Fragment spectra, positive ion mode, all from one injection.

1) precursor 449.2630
over 50%: 337.2737 [C21H37O3+ loss of CH5O4P]
15 to 50%: 95.0857 [C7H11+]	112.9990 [CH6O4P+]	169.0269	338.2784
up to 15%: 105.0672	107.0856 [C8H11+]	109.0992	119.0826	121.0997	128.1070	133.0966	135.1148	137.1327 [C10H17+]	161.1331 [C12H17+]	163.1463	178.0467	196.0602	245.2241	263.2372 [C18H31O+ loss of C4H11O6P]	264.2350	339.2811
Annotation: Tentatively CCCCCC=CCC=CCCCCCCCC(=O)OCC(O)COP(=O)(O)OC or a related isomer (C22H41O7P, [M+H]+). Likely class: Glycerophospholipids. This scan alone may not settle the call. Observed at 485 s.
Possible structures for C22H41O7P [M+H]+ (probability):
  CCCCCC=CCC=CCCCCCCCC(=O)OCC(O)COP(=O)(O)OC, p=0.54
  CCCCCC=CCC=CCCCCCCCC(=O)OC(CO)COP(=O)(O)OC (in silico), p=0.04
  none of these, p=0.42

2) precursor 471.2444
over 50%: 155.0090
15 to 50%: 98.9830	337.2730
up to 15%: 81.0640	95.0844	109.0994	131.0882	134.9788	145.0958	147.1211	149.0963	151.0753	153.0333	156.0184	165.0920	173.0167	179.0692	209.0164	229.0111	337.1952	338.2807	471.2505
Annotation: Ion formula probably C22H41NaO7P+. This scan alone may not settle the call. Observed at 486 s.

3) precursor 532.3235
over 50%: 372.2524 [C23H34NO3+ loss of C5H13NaO4]
15 to 50%: 242.1160 [C15H16NO2+]	354.2404 [C21H33NNaO2+ loss of C7H14O5]	373.2533
up to 15%: 135.1161	136.0382 [C7H6NO2+]	166.0480	176.9910	195.0013	216.1393	242.1551	243.1221	246.0732	260.1327	261.1312	269.0384	319.1919	326.2492	337.2040	339.2855 [C19H40NaO3+ loss of C9H7NO4]	355.2434	473.2033
Annotation: Ion formula probably C28H47NNaO7+. This scan alone may not settle the call. Observed at 487 s.

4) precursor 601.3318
over 50%: 341.3029 [C21H41O3+]
15 to 50%: 342.3086
up to 15%: 95.0857	109.1000	147.1102	155.0092 [C3H8O5P+]	159.1146	165.0903	173.0236	190.9551	211.1530	261.0361	267.2737	311.2656	317.0576	335.0750	341.2462	343.3021	507.3380	508.3451	521.2635	539.2585
Annotation: Likely the lipid LPI 18:0 (C27H53O12P, [M+H]+). This scan alone may not settle the call. Observed at 495 s.

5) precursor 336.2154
over 50%: 136.0383 [C7H6NO2+]
15 to 50%: 318.2123	336.2198 [precursor]
up to 15%: 97.0643 [C6H9O+]	108.0400	109.0994	130.0739	131.0834	137.0406	148.9860	216.1360	225.1614	275.2011 [C18H27O2+ loss of CH3NO2]	292.2164	319.1970
Annotation: Tentatively 5-(dodecanoylamino)-2-hydroxybenzoic acid, CCCCCCCCCCCC(=O)Nc1ccc(O)c(C(=O)O)c1 or a related isomer (C19H29NO4, [M+H]+). Likely class: Benzene and substituted derivatives. This scan alone may not settle the call. Observed at 502 s.
Possible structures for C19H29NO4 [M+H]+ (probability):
  5-(dodecanoylamino)-2-hydroxybenzoic acid, CCCCCCCCCCCC(=O)Nc1ccc(O)c(C(=O)O)c1, p=0.56
  none of these, p=0.44

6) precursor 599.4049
over 50%: 165.0906 [C10H13O2+]	221.1523 [C14H21O2+]
15 to 50%: 203.1433 [C14H19O+]	247.1669	599.4104 [precursor]
up to 15%: 123.0827	145.0998	147.0804 [C10H11O+]	151.0729	157.0984	161.0934	161.1311	163.1082	179.0330 [C9H7O4+]	183.1173 [C14H15+]	185.1322 [C14H17+]	207.1372 [C13H19O2+]	222.1555	287.2001 [C19H27O2+]	299.1981	391.2612 [C27H35O2+]	419.2943 [C29H39O2+ loss of C11H16O2]
Annotation: Ion formula probably C40H55O4+. Likely class: Prenol lipids. Observed at 504 s.

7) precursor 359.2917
over 50%: 107.0841	121.1005 [C9H13+]	135.1164 [C10H15+]	149.1313 [C11H17+]
15 to 50%: 93.0690 [C7H9+]	95.0845 [C7H11+]	105.0698 [C8H9+]	109.1016 [C8H13+]	119.0844 [C9H11+]	133.1006 [C10H13+]	136.1205	145.1009 [C11H13+]	147.1157 [C11H15+]	161.1311	163.1475 [C12H19+ loss of C12H20O2]	177.1268 [C12H17O+ loss of C12H22O]	177.1625 [C13H21+ loss of C11H18O2]	189.1627 [C14H21+ loss of C10H18O2]	195.1359	203.1789 [C15H23+ loss of C9H16O2]	323.2719 [C24H35+ loss of 2 H2O]	359.2931 [precursor]
Annotation: Tentatively Lithocholic acid, CC(CCC(=O)O)C1CCC2C3CCC4CC(O)CCC4(C)C3CCC12C or a related isomer (C24H40O3, [M+H-H2O]+). Likely class: Steroids and steroid derivatives. Observed at 506 s.
Possible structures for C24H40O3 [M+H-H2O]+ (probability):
  Lithocholic acid, CC(CCC(=O)O)C1CCC2C3CCC4CC(O)CCC4(C)C3CCC12C, p=0.48
  CC(CCC(=O)O)C1CCC2C3CCC4CCCC(O)C4(C)C3CCC12C, p=0.04
  CC(CCC1CCC2C3CCC4CC(O)CCC4(C)C3CCC12C)C(=O)O, p=0.03
  none of these, p=0.45

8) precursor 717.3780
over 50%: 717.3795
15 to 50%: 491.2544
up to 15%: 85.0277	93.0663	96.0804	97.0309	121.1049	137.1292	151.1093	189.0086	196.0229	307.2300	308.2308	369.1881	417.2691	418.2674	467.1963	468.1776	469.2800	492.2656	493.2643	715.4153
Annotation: Fragments with one fitting formula: 96.0804 C6H10N+, 85.0277 C4H5O2+. Observed at 506 s.

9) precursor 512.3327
over 50%: 512.3344 [precursor]
15 to 50%: 121.0989	135.1158 [C10H15+]	136.0387 [C7H6NO2+]	149.1322 [C11H17+]	154.0478	177.1259	218.0822	236.0914 [C12H14NO4+]	341.2823 [C24H37O+ loss of C7H9NO4]	494.3249 [C31H44NO4+ loss of H2O]
up to 15%: 159.1153	161.1313 [C12H17+]	163.1480 [C12H19+]	177.1644 [C13H21+]	189.1658	191.1400	213.1639 [C16H21+]	215.1776	217.1939 [C16H25+]	262.1039	323.2687
Annotation: Ion formula probably C31H46NO5+. This scan alone may not settle the call. Observed at 511 s.

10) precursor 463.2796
over 50%: 337.2726 [C21H37O3+ loss of C2H7O4P]
15 to 50%: 98.9830	155.0105 [C3H8O5P+]	183.0418 [C5H12O5P+]	338.2757
up to 15%: 95.0848 [C7H11+]	105.0717	107.0834	109.1003 [C8H13+]	121.0997	123.1161 [C9H15+]	127.0139	133.1004 [C10H13+]	147.1145	151.0752 [C9H11O2+]	161.1293	163.1457	175.1466	191.1042	263.2346	339.2797	426.3127
Annotation: Tentatively CCCCCC=CCC=CCCCCCCCC(=O)OCC(O)COP(=O)(O)OCC or a related isomer (C23H43O7P, [M+H]+). This scan alone may not settle the call. Observed at 512 s.
Possible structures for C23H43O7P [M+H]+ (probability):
  CCCCCC=CCC=CCCCCCCCC(=O)OCC(O)COP(=O)(O)OCC, p=0.64
  none of these, p=0.36

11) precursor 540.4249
over 50%: 340.3202 [C21H42NO2+]
15 to 50%: 283.2614 [C18H35O2+]	341.3215
up to 15%: 102.0877	123.1160 [C9H15+]	124.1179	159.1022	206.0884	211.1308	257.0048	277.2109	284.1830	284.2647	297.1337	300.3091	340.2491	342.3152	366.0764	366.3432	419.2326	501.2163	540.4271 [precursor]
Annotation: C31H58NO6+; most likely C31H57NO6 as [M+H]+. No structure assigned. Likely class: Fatty Acyls. Observed at 514 s.
Possible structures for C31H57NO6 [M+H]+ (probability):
  CCCCCCCCCCCCCCCC(=O)OCCN1C(C)(C)CC(OC(=O)CCC(=O)O)CC1(C)C (in silico), p=0.23
  none of these, p=0.77

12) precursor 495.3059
over 50%: 155.0101 [C3H8O5P+]
15 to 50%: 98.9834 [H4O4P+]
up to 15%: 95.0831	104.1003	130.0891	149.1285	154.0527	165.0896	173.0234	184.0734 [C9H12O4+•]	205.1232	229.0379	245.0734	321.1965	423.2495	426.0858	495.3024 [precursor]
Annotation: C24H48O8P+; most likely C24H47O8P as [M+H]+. No structure assigned. Likely class: Glycerophospholipids. Observed at 515 s.

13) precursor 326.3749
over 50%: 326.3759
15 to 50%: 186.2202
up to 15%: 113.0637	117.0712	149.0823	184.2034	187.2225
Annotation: Ion formula C22H48N+; adduct and structure open. This scan alone may not settle the call. Observed at 518 s.

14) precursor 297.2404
over 50%: 95.0856 [C7H11+]	105.0692 [C8H9+ loss of C10H24O3]	147.1160 [C11H15+ loss of C7H18O3]
15 to 50%: 91.0534 [C7H7+]	93.0677	107.0850 [C8H11+ loss of C10H22O3]	109.1001 [C8H13+ loss of C10H20O3]	117.0708	119.0831	121.1027	131.0868	135.1178	141.1263 [C9H17O+ loss of C9H16O2]	145.1023	148.1210	153.1254	163.1098	165.1265 [C11H17O+ loss of C7H16O2]	225.0427	283.0324
up to 15%: 139.1107 [C9H15O+ loss of C9H18O2]	243.2106 [C18H27+ loss of 3 H2O]
Annotation: Ion formula probably C18H33O3+. This scan alone may not settle the call. Observed at 521 s.

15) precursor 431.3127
over 50%: 299.2380	413.3036 [C27H41O3+ loss of H2O]
15 to 50%: 85.0286 [C4H5O2+]	133.1006 [C10H13+]	147.1158 [C11H15+]	151.0745 [C9H11O2+]	157.0991	159.1154	161.1324 [C12H17+]	171.1156 [C13H15+]	173.1282	185.1331 [C14H17+]	187.1486 [C14H19+]	205.1624	281.2262 [C21H29+ loss of C6H14O4]	282.2301	300.2390	395.2924 [C27H39O2+ loss of 2 H2O]	414.3073	431.3169 [precursor]
up to 15%: 269.1888 [C19H25O+ loss of C8H18O3]	429.3737
Annotation: Ion formula C27H43O4+; adduct and structure open. Likely class: Prenol lipids. Observed at 526 s.

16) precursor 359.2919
over 50%: 107.0841	121.1001 [C9H13+]	135.1162 [C10H15+]	149.1319 [C11H17+]
15 to 50%: 93.0688 [C7H9+]	95.0851 [C7H11+]	109.1006 [C8H13+]	119.0847 [C9H11+]	123.1156	133.1007 [C10H13+]	147.1165 [C11H15+]	161.1334	163.1476 [C12H19+ loss of C12H20O2]	175.1486 [C13H19+ loss of C11H20O2]	189.1611	195.1376 [C12H19O2+ loss of C12H20]	249.1838 [C16H25O2+ loss of C8H14]	263.1990 [C17H27O2+ loss of C7H12]	359.2906 [precursor]
up to 15%: 105.0691 [C8H9+]	177.1630 [C13H21+ loss of C11H18O2]	235.1693 [C15H23O2+ loss of C9H16]
Annotation: Tentatively Lithocholic acid, CC(CCC(=O)O)C1CCC2C3CCC4CC(O)CCC4(C)C3CCC12C or a related isomer (C24H40O3, [M+H-H2O]+). Likely class: Steroids and steroid derivatives. Observed at 531 s.
Possible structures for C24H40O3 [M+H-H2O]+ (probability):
  Lithocholic acid, CC(CCC(=O)O)C1CCC2C3CCC4CC(O)CCC4(C)C3CCC12C, p=0.48
  CC(CCC(=O)O)C1CCC2C3CCC4CCCC(O)C4(C)C3CCC12C, p=0.04
  CC(CCC1CCC2C3CCC4CC(O)CCC4(C)C3CCC12C)C(=O)O, p=0.03
  none of these, p=0.45

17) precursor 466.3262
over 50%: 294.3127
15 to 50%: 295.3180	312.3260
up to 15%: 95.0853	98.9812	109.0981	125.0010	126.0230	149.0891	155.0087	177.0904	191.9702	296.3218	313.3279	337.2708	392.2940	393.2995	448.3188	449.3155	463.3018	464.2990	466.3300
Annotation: Ion formula probably C23H49NO6P+. The call may need more than this one scan. Observed at 532 s.

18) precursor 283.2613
over 50%: 93.0697 [C7H9+ loss of C11H26O2]	95.0849 [C7H11+ loss of C11H24O2]	107.0845 [C8H11+ loss of C10H24O2]	121.1006 [C9H13+ loss of C9H22O2]	135.1161 [C10H15+ loss of C8H20O2]
15 to 50%: 97.0638 [C6H9O+ loss of C12H26O]	97.1014 [C7H13+ loss of C11H22O2]	109.1003 [C8H13+ loss of C10H22O2]	111.0796 [C7H11O+ loss of C11H24O]	123.1137	139.1108 [C9H15O+ loss of C9H20O]	149.1315 [C11H17+ loss of C7H18O2]	163.1474	177.1632
up to 15%: 79.0543 [C6H7+]	81.0695 [C6H9+]	91.0542 [C7H7+ loss of C11H28O2]	111.1156	122.1032	125.0929	153.1270 [C10H17O+ loss of C8H18O]	191.1788
Annotation: C18H35O2+; most likely C18H34O2 as [M+H]+. No structure assigned. Likely class: Fatty Acyls. Observed at 533 s.

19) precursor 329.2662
over 50%: 95.0858 [C7H11+]
15 to 50%: 93.0719	107.0851 [C8H11+]	109.1007 [C8H13+]	121.1005 [C9H13+]	135.1147	149.1320 [C11H17+ loss of C8H20O4]
up to 15%: 79.0449	96.0877	97.0648 [C6H9O+]	97.1018 [C7H13+]	108.0879	110.1011	119.0828	123.1168 [C9H15+]	136.1175	233.2274	245.1045	251.2369 [C17H31O+ loss of C2H6O3]	277.1803	295.1957	313.2046
Annotation: Tentatively 1,2-dihydroxyheptadec-16-en-4-yl acetate, C=CCCCCCCCCCCCC(CC(O)CO)OC(C)=O or a related isomer (C19H36O4, [M+H]+). Likely class: Fatty Acyls. Observed at 537 s.
Possible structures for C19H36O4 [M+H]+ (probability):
  Avocadene 1-acetate, C=CCCCCCCCCCCCC(O)CC(O)COC(C)=O, p=0.30
  1,5-dihydroxyheptadec-16-en-3-yl acetate, C=CCCCCCCCCCCC(O)CC(CCO)OC(C)=O, p=0.11
  1,2-dihydroxyheptadec-16-en-4-yl acetate, C=CCCCCCCCCCCCC(CC(O)CO)OC(C)=O, p=0.07
  [(3R,5R)-1,3-dihydroxyheptadec-16-en-5-yl] acetate, C=CCCCCCCCCCCC(CC(O)CCO)OC(C)=O, p=0.07
  3,5-dihydroxyheptadec-16-enyl acetate, C=CCCCCCCCCCCC(O)CC(O)CCOC(C)=O, p=0.04
  none of these, p=0.41

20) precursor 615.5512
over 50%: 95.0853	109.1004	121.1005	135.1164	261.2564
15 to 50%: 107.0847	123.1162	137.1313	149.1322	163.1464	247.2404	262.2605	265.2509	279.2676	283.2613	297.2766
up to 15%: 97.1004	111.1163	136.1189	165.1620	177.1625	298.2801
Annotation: Fragments with one fitting formula: 149.1322 C11H17+, 135.1164 C10H15+, 123.1162 C9H15+, 121.1005 C9H13+, 111.1163 C8H15+, 109.1004 C8H13+, 107.0847 C8H11+, 97.1004 C7H13+, 95.0853 C7H11+. Observed at 537 s.

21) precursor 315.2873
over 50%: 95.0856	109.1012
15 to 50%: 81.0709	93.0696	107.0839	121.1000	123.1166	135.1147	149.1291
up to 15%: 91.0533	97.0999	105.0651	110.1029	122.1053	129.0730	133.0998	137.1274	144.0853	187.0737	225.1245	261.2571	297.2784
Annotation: Neutral losses: H2O to 297.2784. Fragments with one fitting formula: 109.1012 C8H13+, 105.0651 C3H9N2O2+, 95.0856 C7H11+, 93.0696 C7H9+, 91.0533 C7H7+. Observed at 538 s.

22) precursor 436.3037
over 50%: 136.0383 [C7H6NO2+]	418.2927 [C25H40NO4+ loss of H2O]
15 to 50%: 152.0342 [C7H6NO3+]	154.0489 [C7H8NO3+]	218.0793	232.0928	246.1117	250.1077 [C13H16NO4+ loss of C12H26O]	259.0610	260.1272	264.1221 [C14H18NO4+ loss of C11H24O]	400.2815	419.2977
up to 15%: 121.0999	135.1156	180.0274	204.0653 [C11H10NO3+]	236.0911 [C12H14NO4+]	247.2419 [C18H31+ loss of C7H11NO5]	265.2500	278.1385 [C15H20NO4+ loss of C10H22O]	320.1842 [C18H26NO4+ loss of C7H16O]
Annotation: Ion formula probably C25H42NO5+. Another ion of the same compound would help confirm this. Observed at 540 s.

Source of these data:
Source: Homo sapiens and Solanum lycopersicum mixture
Mass spectrometer: maXis
Sample metadata: serum percent: 0; material: mixture of human serum (NIST SRM 1950), human fecal extracts and tomato seedling extract; extract: 70/30 methanol/water, SPE Oasis HLB
Project: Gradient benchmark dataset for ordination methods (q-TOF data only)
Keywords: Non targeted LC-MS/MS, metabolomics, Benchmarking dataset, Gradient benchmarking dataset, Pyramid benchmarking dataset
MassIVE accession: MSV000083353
